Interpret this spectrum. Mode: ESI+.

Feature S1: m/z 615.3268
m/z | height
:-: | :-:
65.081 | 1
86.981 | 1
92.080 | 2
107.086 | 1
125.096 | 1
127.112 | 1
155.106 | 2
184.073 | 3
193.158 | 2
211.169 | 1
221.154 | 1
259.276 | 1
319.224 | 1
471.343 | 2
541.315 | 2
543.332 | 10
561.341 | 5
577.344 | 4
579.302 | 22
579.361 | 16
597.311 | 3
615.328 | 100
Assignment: By mass alone: 155.106 C9H15O2+, 127.112 C8H15O+, 125.096 C8H13O+, 107.086 C8H11+. Elutes at 848 s.

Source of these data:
Species: Homo sapiens
Preparation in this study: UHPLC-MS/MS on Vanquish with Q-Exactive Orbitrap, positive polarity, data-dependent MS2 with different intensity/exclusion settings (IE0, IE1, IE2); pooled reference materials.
Run details: material: vaginal fluid; method: LC-MS/MS positive, data-dependent MS2 setting IE2
Data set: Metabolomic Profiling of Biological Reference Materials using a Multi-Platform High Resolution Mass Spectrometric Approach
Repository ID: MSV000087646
